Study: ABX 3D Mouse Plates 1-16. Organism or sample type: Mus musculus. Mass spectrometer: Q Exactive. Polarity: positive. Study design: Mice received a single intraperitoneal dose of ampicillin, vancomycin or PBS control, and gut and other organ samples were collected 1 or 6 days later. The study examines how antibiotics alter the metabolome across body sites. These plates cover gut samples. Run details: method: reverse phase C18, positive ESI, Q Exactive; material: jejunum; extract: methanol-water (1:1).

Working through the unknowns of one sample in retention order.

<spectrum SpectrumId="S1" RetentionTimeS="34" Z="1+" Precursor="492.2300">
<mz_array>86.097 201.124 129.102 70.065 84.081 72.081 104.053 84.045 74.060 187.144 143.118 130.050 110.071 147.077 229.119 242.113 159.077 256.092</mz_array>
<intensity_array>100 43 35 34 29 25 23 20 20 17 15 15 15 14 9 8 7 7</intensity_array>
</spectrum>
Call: Fragments with one fitting formula: 147.077 C5H11N2O3+, 130.050 C5H8NO3+, 110.071 C5H8N3+, 86.097 C5H12N+, 84.081 C5H10N+, 84.045 C4H6NO+, 74.060 C3H8NO+, 72.081 C4H10N+, 70.065 C4H8N+. Often a marker: 86.097 (leucine or isoleucine immonium), 84.081 (lysine or pipecolate immonium), 84.045 (glutamate or glutamine fragment); isomers are possible. Candidate ion formulas, none certain: C19H34N5O10+ 0.18.

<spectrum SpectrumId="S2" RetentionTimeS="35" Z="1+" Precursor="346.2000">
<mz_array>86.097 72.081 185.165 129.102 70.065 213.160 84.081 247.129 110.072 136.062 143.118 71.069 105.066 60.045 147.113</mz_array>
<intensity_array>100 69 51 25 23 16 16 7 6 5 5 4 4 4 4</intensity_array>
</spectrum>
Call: Fragments with one fitting formula: 110.072 C5H8N3+, 86.097 C5H12N+, 84.081 C5H10N+, 72.081 C4H10N+, 70.065 C4H8N+. Often a marker: 86.097 (leucine or isoleucine immonium), 84.081 (lysine or pipecolate immonium), 70.065 (proline immonium); isomers are possible.

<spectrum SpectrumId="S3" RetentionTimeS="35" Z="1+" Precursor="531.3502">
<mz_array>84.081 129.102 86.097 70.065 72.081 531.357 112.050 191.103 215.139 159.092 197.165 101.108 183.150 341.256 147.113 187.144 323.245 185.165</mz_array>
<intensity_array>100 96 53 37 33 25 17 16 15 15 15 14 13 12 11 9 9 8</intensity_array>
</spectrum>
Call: Ion C24H47N6O7+, likely [M+H]+ of C24H46N6O7; structure open. Estimated probability 0.80.
Peak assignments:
  531.357 precursor
  341.256 C17H33N4O3+ loss of C7H14N2O4
  323.245 C17H31N4O2+
  215.139 C10H19N2O3+
  197.165 C11H21N2O+
  191.103 C7H15N2O4+
  187.144 C9H19N2O2+
  185.165 C10H21N2O+
  183.150 C10H19N2O+
  159.092 C10H11N2+
  147.113 C6H15N2O2+
  112.050 C4H6N3O+
  101.108 C5H13N2+
  86.097 C5H12N+
  84.081 C5H10N+
  72.081 C4H10N+
  70.065 C4H8N+

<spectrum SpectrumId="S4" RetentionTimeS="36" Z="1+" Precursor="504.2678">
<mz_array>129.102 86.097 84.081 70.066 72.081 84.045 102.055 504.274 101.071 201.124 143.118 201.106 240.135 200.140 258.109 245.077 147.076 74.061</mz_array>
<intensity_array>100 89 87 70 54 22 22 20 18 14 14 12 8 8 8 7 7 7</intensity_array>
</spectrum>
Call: Fragments with one fitting formula: 147.076 C5H11N2O3+, 143.118 C7H15N2O+, 102.055 C4H8NO2+, 101.071 C4H9N2O+, 86.097 C5H12N+, 84.081 C5H10N+, 84.045 C4H6NO+, 74.061 C3H8NO+, 72.081 C4H10N+, 70.066 C4H8N+. Often a marker: 86.097 (leucine or isoleucine immonium), 84.081 (lysine or pipecolate immonium), 84.045 (glutamate or glutamine fragment); isomers are possible.

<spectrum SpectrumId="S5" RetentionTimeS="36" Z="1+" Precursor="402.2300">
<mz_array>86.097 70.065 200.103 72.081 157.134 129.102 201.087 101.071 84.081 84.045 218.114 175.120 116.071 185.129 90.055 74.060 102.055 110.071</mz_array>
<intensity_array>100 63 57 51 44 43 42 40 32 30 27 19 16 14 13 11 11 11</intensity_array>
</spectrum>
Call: Fragments with one fitting formula: 157.134 C8H17N2O+, 116.071 C5H10NO2+, 110.071 C5H8N3+, 102.055 C4H8NO2+, 101.071 C4H9N2O+, 90.055 C3H8NO2+, 86.097 C5H12N+, 84.081 C5H10N+, 84.045 C4H6NO+, 74.060 C3H8NO+, 72.081 C4H10N+, 70.065 C4H8N+. Often a marker: 86.097 (leucine or isoleucine immonium), 84.081 (lysine or pipecolate immonium), 84.045 (glutamate or glutamine fragment); isomers are possible.

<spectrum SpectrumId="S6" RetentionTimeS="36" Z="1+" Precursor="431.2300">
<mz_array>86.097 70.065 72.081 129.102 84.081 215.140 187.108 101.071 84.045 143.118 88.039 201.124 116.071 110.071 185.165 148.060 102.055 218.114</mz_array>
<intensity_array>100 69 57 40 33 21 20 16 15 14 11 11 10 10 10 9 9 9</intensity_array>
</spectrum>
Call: Fragments with one fitting formula: 143.118 C7H15N2O+, 116.071 C5H10NO2+, 110.071 C5H8N3+, 102.055 C4H8NO2+, 101.071 C4H9N2O+, 88.039 C3H6NO2+, 86.097 C5H12N+, 84.081 C5H10N+, 84.045 C4H6NO+, 72.081 C4H10N+, 70.065 C4H8N+. Often a marker: 86.097 (leucine or isoleucine immonium), 84.081 (lysine or pipecolate immonium), 84.045 (glutamate or glutamine fragment); isomers are possible. Candidate ion formulas, none certain: C19H33N6NaO2P+ 0.15.

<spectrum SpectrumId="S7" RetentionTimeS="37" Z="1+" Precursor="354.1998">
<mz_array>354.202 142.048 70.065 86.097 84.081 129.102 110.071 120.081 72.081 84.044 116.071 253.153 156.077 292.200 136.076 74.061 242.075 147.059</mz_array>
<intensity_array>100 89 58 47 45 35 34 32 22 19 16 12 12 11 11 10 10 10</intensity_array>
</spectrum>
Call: Ion C15H29N3NaO5+, likely [M+Na]+ of C15H29N3O5; structure open. Estimated probability 0.87.
Peak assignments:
  354.202 precursor
  292.200 C14H27N3NaO2+ loss of CH2O3
  253.153 C11H22N2NaO3+ loss of C4H7NO2
  242.075 C7H13N3NaO5+ loss of C8H16
  156.077 C6H10N3O2+ loss of C9H19NaO3
  142.048 C4H9NNaO3+
  136.076 C8H10NO+
  120.081 C8H10N+
  116.071 C5H10NO2+
  110.071 C5H8N3+
  86.097 C5H12N+
  84.081 C5H10N+
  84.044 C4H6NO+
  74.061 C3H8NO+
  72.081 C4H10N+
  70.065 C4H8N+

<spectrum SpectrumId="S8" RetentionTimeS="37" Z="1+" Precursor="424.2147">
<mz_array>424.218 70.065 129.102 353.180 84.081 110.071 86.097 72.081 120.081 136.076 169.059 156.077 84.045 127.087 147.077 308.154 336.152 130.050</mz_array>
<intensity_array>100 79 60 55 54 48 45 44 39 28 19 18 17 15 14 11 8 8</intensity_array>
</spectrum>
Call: Ion C17H31N5NaO6+, likely [M+Na]+ of C17H31N5O6; structure open. This scan alone may not settle the call. Estimated probability 0.82.
Peak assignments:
  424.218 precursor
  353.180 C14H26N4NaO5+ loss of C3H5NO
  336.152 C14H23N3NaO5+ loss of C3H8N2O
  308.154 C8H23N5NaO6+ loss of C9H8
  169.059 C5H10N2NaO3+
  156.077 C6H10N3O2+
  147.077 C5H11N2O3+
  136.076 C8H10NO+
  130.050 C5H8NO3+
  127.087 C6H11N2O+
  120.081 C8H10N+
  110.071 C5H8N3+
  86.097 C5H12N+
  84.081 C5H10N+
  84.045 C4H6NO+
  72.081 C4H10N+
  70.065 C4H8N+
Ranked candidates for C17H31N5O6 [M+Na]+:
  CCC(C)C(NC(=O)C(C)NC(=O)C(N)CCC(N)=O)C(=O)NC(C)C(=O)O (in silico): 0.11
  CC(C)CC(NC(=O)C(C)NC(=O)C(N)CCC(N)=O)C(=O)NC(C)C(=O)O (in silico): 0.04
  not listed: 0.85

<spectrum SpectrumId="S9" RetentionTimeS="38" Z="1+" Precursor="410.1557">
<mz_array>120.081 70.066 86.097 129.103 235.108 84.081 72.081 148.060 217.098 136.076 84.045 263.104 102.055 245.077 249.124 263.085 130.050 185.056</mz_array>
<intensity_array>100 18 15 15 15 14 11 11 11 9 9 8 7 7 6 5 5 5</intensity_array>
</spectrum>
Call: Tentatively Phe-Asp-Glu, NC(Cc1ccccc1)C(=O)NC(CC(=O)O)C(=O)NC(CCC(=O)O)C(=O)O or a related isomer (C18H23N3O8, [M+H]+). Likely class: Polypeptides. Estimated probability 0.52.
Peak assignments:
  263.104 C13H15N2O4+ loss of C5H9NO4
  249.124 C13H17N2O3+ loss of C5H7NO5
  245.077 C9H13N2O6+ loss of C9H11NO2
  235.108 C12H15N2O3+ loss of C6H9NO5
  217.098 C12H13N2O2+ loss of C6H11NO6
  185.056 C7H9N2O4+
  148.060 C5H10NO4+
  136.076 C8H10NO+
  130.050 C5H8NO3+
  120.081 C8H10N+
  102.055 C4H8NO2+
  86.097 C5H12N+
  84.081 C5H10N+
  84.045 C4H6NO+
  72.081 C4H10N+
  70.066 C4H8N+
Ranked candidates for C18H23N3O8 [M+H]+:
  Phe-Asp-Glu, NC(Cc1ccccc1)C(=O)NC(CC(=O)O)C(=O)NC(CCC(=O)O)C(=O)O: 0.15
  not listed: 0.85

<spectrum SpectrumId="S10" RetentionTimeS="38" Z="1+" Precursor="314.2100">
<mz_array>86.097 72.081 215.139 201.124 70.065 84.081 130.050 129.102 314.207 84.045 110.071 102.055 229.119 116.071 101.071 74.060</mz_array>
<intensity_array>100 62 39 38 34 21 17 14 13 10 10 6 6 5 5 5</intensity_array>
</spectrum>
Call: Ion C15H28N3O4+, likely [M+H]+ of C15H27N3O4; structure open. Estimated probability 0.74.
Peak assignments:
  314.207 precursor
  229.119 C10H17N2O4+ loss of C5H11N
  215.139 C10H19N2O3+ loss of C5H9NO
  201.124 C9H17N2O3+ loss of C6H11NO
  130.050 C5H8NO3+ loss of C10H20N2O
  116.071 C5H10NO2+ loss of C10H18N2O2
  110.071 C5H8N3+
  102.055 C4H8NO2+
  101.071 C4H9N2O+
  86.097 C5H12N+
  84.081 C5H10N+
  84.045 C4H6NO+
  74.060 C3H8NO+
  72.081 C4H10N+
  70.065 C4H8N+

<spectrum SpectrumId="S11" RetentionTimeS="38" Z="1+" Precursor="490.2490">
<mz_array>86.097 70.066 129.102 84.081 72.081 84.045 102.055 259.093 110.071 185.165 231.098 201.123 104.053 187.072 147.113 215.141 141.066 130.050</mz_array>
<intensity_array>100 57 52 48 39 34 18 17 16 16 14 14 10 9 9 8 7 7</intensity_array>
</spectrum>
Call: Ion C20H36N5O9+, likely [M+H]+ of C20H35N5O9; structure open. This scan alone may not settle the call. Estimated probability 0.79.
Peak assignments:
  259.093 C10H15N2O6+
  231.098 C9H15N2O5+
  201.123 C9H17N2O3+
  187.072 C7H11N2O4+
  185.165 C10H21N2O+
  147.113 C6H15N2O2+
  141.066 C6H9N2O2+
  130.050 C5H8NO3+
  110.071 C5H8N3+
  102.055 C4H8NO2+
  86.097 C5H12N+
  84.081 C5H10N+
  84.045 C4H6NO+
  72.081 C4H10N+
  70.066 C4H8N+

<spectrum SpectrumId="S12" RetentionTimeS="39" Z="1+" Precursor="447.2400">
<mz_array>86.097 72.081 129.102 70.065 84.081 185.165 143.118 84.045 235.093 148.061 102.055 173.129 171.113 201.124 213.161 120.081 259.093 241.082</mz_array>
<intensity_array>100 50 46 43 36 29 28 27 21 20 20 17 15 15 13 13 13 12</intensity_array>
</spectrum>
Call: Fragments with one fitting formula: 120.081 C8H10N+, 102.055 C4H8NO2+, 86.097 C5H12N+, 84.081 C5H10N+, 84.045 C4H6NO+, 72.081 C4H10N+, 70.065 C4H8N+. Often a marker: 86.097 (leucine or isoleucine immonium), 84.081 (lysine or pipecolate immonium), 84.045 (glutamate or glutamine fragment); isomers are possible.

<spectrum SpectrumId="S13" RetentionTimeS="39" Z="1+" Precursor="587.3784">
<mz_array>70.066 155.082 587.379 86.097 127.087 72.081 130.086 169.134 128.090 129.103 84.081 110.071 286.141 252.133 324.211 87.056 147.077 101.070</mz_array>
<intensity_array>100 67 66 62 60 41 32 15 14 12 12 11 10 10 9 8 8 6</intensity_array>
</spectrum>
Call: Ion formula probably C26H49N8O7+. The selected precursor is its M+2 isotope peak. Estimated probability 0.56.

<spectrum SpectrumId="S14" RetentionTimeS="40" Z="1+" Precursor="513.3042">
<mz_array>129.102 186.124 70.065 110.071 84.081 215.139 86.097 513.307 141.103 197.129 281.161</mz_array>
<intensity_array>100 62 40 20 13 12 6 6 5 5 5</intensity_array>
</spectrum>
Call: Ion formula probably C23H41N6O7+. Another ion of the same compound would help confirm this. Estimated probability 0.55.
Peak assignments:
  513.307 precursor
  215.139 C10H19N2O3+
  197.129 C10H17N2O2+
  186.124 C8H16N3O2+
  141.103 C7H13N2O+
  110.071 C5H8N3+
  86.097 C5H12N+
  84.081 C5H10N+
  70.065 C4H8N+

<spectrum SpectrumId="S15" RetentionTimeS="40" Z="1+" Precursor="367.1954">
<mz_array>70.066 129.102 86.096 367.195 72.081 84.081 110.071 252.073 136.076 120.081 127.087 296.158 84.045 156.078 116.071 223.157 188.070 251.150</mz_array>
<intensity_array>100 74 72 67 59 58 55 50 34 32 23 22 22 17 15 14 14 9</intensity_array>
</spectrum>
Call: Ion C15H28N4NaO5+, likely [M+Na]+ of C15H28N4O5; structure open. Another ion of the same compound would help confirm this. Estimated probability 0.89.
Peak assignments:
  367.195 precursor
  296.158 C12H23N3NaO4+ loss of C3H5NO
  252.073 C9H13N2NaO5+•
  251.150 C12H19N4O2+ loss of C3H9NaO3
  223.157 C13H21NO2+•
  188.070 C11H10NO2+ loss of C4H18N3NaO3
  136.076 C8H10NO+
  127.087 C6H11N2O+
  120.081 C8H10N+
  116.071 C5H10NO2+
  110.071 C5H8N3+
  86.096 C5H12N+
  84.081 C5H10N+
  84.045 C4H6NO+
  72.081 C4H10N+
  70.066 C4H8N+

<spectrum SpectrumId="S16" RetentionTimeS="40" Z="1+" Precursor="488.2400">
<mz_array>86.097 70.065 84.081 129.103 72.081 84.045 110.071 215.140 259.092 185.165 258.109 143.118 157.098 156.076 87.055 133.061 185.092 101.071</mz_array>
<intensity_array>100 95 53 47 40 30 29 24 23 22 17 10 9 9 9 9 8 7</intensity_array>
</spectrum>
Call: Fragments with one fitting formula: 157.098 C7H13N2O2+, 156.076 C6H10N3O2+, 143.118 C7H15N2O+, 110.071 C5H8N3+, 101.071 C4H9N2O+, 87.055 C3H7N2O+, 86.097 C5H12N+, 84.081 C5H10N+, 84.045 C4H6NO+, 72.081 C4H10N+, 70.065 C4H8N+. Often a marker: 110.071 (histidine immonium), 86.097 (leucine or isoleucine immonium), 84.081 (lysine or pipecolate immonium); isomers are possible. Candidate ion formulas, none certain: C25H34N3O7+ 0.09.

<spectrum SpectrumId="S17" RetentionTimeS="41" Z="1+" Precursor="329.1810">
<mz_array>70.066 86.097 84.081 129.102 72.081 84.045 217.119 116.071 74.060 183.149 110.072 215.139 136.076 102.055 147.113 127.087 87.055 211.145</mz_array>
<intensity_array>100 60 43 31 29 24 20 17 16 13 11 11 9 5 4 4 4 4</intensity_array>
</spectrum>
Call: Ion formula probably C14H25N4O5+. Estimated probability 0.55.
Peak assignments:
  217.119 C9H17N2O4+ loss of C5H8N2O
  215.139 C10H19N2O3+ loss of C4H6N2O2
  211.145 C11H19N2O2+ loss of C3H6N2O3
  183.149 C10H19N2O+ loss of C4H6N2O4
  147.113 C6H15N2O2+ loss of C8H10N2O3
  136.076 C8H10NO+ loss of C6H15N3O4
  127.087 C6H11N2O+
  116.071 C5H10NO2+
  110.072 C5H8N3+
  102.055 C4H8NO2+
  87.055 C3H7N2O+
  86.097 C5H12N+
  84.081 C5H10N+
  84.045 C4H6NO+
  74.060 C3H8NO+
  72.081 C4H10N+
  70.066 C4H8N+

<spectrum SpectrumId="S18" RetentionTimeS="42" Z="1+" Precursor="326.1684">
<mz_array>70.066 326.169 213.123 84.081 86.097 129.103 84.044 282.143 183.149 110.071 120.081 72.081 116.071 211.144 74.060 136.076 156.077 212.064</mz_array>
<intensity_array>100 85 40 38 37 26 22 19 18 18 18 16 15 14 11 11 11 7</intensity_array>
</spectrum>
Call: Ion C13H25N3NaO5+, likely [M+Na]+ of C13H25N3O5; structure open. Estimated probability 0.72.
Peak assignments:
  326.169 precursor
  282.143 C11H21N3NaO4+ loss of C2H4O
  213.123 C10H17N2O3+ loss of C3H8NNaO2
  212.064 C6H11N3NaO4+ loss of C7H14O
  211.144 C11H19N2O2+ loss of C2H6NNaO3
  183.149 C10H19N2O+ loss of C3H6NNaO4
  156.077 C6H10N3O2+ loss of C7H15NaO3
  136.076 C8H10NO+ loss of C5H15N2NaO4
  120.081 C8H10N+
  116.071 C5H10NO2+
  110.071 C5H8N3+
  86.097 C5H12N+
  84.081 C5H10N+
  84.044 C4H6NO+
  74.060 C3H8NO+
  72.081 C4H10N+
  70.066 C4H8N+

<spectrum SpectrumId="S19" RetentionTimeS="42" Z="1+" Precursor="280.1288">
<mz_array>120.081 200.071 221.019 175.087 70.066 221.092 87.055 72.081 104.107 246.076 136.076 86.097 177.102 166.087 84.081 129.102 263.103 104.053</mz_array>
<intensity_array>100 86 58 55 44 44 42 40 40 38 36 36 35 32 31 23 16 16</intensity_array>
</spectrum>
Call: Tentatively asparaginyl-phenylalanine, NC(=O)CC(N)C(=O)NC(Cc1ccccc1)C(=O)O or a related isomer (C13H17N3O4, [M+H]+). Estimated probability 0.68.
Peak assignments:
  263.103 C13H15N2O4+ loss of NH3
  221.092 C11H13N2O3+ loss of C2H5NO
  200.071 C12H10NO2+ loss of CH8N2O2
  177.102 C10H13N2O+ loss of C3H5NO3
  175.087 C10H11N2O+ loss of C3H7NO3
  166.087 C9H12NO2+ loss of C4H6N2O2
  136.076 C8H10NO+ loss of C5H8N2O3
  120.081 C8H10N+ loss of C5H8N2O4
  104.107 C5H14NO+ loss of C8H4N2O3
  87.055 C3H7N2O+ loss of C10H11NO3
  86.097 C5H12N+ loss of C8H6N2O4
  84.081 C5H10N+ loss of C8H8N2O4
  72.081 C4H10N+
  70.066 C4H8N+
Ranked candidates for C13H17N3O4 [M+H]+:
  asparaginyl-phenylalanine, NC(=O)CC(N)C(=O)NC(Cc1ccccc1)C(=O)O: 0.68
  not listed: 0.32

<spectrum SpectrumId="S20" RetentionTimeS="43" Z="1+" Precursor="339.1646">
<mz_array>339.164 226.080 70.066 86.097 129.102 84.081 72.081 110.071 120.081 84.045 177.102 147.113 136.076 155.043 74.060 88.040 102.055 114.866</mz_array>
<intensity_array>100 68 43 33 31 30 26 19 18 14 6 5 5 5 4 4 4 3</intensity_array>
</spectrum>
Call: Ion formula probably C13H24N4NaO5+. Estimated probability 0.53.
Peak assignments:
  339.164 precursor
  226.080 C7H13N3NaO4+ loss of C6H11NO
  177.102 C10H13N2O+ loss of C3H11N2NaO4
  155.043 C4H8N2NaO3+ loss of C9H16N2O2
  147.113 C6H15N2O2+ loss of C7H9N2NaO3
  136.076 C8H10NO+
  120.081 C8H10N+
  110.071 C5H8N3+
  102.055 C4H8NO2+
  88.040 C3H6NO2+
  86.097 C5H12N+
  84.081 C5H10N+
  84.045 C4H6NO+
  74.060 C3H8NO+
  72.081 C4H10N+
  70.066 C4H8N+

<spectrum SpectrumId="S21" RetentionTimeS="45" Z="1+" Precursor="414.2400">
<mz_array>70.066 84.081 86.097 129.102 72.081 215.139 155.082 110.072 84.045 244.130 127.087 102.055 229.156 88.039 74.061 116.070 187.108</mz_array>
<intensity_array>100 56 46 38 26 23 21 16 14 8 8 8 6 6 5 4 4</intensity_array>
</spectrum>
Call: Fragments with one fitting formula: 155.082 C7H11N2O2+, 102.055 C4H8NO2+, 88.039 C3H6NO2+, 86.097 C5H12N+, 84.081 C5H10N+, 84.045 C4H6NO+, 72.081 C4H10N+, 70.066 C4H8N+. Often a marker: 86.097 (leucine or isoleucine immonium), 84.081 (lysine or pipecolate immonium), 70.066 (proline immonium); isomers are possible. Candidate ion formulas, none certain: C23H32N3O4+ 0.13.

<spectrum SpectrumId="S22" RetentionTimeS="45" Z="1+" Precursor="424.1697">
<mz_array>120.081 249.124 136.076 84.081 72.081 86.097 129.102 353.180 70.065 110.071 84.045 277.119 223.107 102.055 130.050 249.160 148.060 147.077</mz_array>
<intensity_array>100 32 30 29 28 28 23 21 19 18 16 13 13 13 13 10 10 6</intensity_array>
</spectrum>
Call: Tentatively Phe-Glu-Glu, NC(Cc1ccccc1)C(=O)NC(CCC(=O)O)C(=O)NC(CCC(=O)O)C(=O)O or a related isomer (C19H25N3O8, [M+H]+). Estimated probability 0.52.
Peak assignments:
  277.119 C14H17N2O4+ loss of C5H9NO4
  249.160 C14H21N2O2+ loss of C5H5NO6
  249.124 C13H17N2O3+ loss of C6H9NO5
  223.107 C11H15N2O3+
  148.060 C5H10NO4+
  147.077 C5H11N2O3+
  136.076 C8H10NO+
  130.050 C5H8NO3+
  120.081 C8H10N+
  110.071 C5H8N3+
  102.055 C4H8NO2+
  86.097 C5H12N+
  84.081 C5H10N+
  84.045 C4H6NO+
  72.081 C4H10N+
  70.065 C4H8N+
Ranked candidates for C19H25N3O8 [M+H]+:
  Phe-Glu-Glu, NC(Cc1ccccc1)C(=O)NC(CCC(=O)O)C(=O)NC(CCC(=O)O)C(=O)O: 0.39
  Glu-Phe-Glu, NC(CCC(=O)O)C(=O)NC(Cc1ccccc1)C(=O)NC(CCC(=O)O)C(=O)O: 0.09
  not listed: 0.52

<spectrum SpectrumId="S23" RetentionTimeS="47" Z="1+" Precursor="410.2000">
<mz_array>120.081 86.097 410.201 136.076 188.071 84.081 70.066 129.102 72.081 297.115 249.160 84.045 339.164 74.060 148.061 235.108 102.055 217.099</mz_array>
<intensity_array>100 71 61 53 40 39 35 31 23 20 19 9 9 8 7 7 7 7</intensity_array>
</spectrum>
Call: Ion C16H29N5NaO6+, likely [M+Na]+ of C16H29N5O6; structure open. Another ion of the same compound would help confirm this. Estimated probability 0.79.
Peak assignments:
  410.201 precursor
  339.164 C13H24N4NaO5+ loss of C3H5NO
  249.160 C14H21N2O2+ loss of C2H8N3NaO4
  235.108 C12H15N2O3+ loss of C4H14N3NaO3
  188.071 C11H10NO2+
  136.076 C8H10NO+
  120.081 C8H10N+
  102.055 C4H8NO2+
  86.097 C5H12N+
  84.081 C5H10N+
  84.045 C4H6NO+
  74.060 C3H8NO+
  72.081 C4H10N+
  70.066 C4H8N+

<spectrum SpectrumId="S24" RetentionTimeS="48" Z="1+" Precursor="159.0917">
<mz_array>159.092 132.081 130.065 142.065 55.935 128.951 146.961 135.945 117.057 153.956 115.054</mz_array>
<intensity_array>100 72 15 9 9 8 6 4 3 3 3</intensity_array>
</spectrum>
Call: Composition C10H11N2+; not identified further. This scan alone may not settle the call. Estimated probability 0.97.
Peak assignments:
  159.092 precursor
  142.065 C10H8N+ loss of NH3
  132.081 C9H10N+ loss of HCN
  130.065 C9H8N+ loss of CH3N
  115.054 C9H7+ loss of CH4N2

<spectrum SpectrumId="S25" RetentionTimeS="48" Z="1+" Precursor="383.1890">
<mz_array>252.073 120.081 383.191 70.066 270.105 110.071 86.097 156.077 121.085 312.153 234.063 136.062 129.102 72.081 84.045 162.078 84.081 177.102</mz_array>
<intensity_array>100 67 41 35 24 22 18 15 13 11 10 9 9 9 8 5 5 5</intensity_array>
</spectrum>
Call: Ion formula probably C15H28N4NaO6+. Estimated probability 0.69.
Peak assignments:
  383.191 precursor
  312.153 C12H23N3NaO5+ loss of C3H5NO
  270.105 C9H17N3NaO5+ loss of C6H11NO
  252.073 C9H13N2NaO5+•
  177.102 C10H13N2O+
  156.077 C6H10N3O2+
  120.081 C8H10N+
  110.071 C5H8N3+
  86.097 C5H12N+
  84.081 C5H10N+
  84.045 C4H6NO+
  72.081 C4H10N+
  70.066 C4H8N+
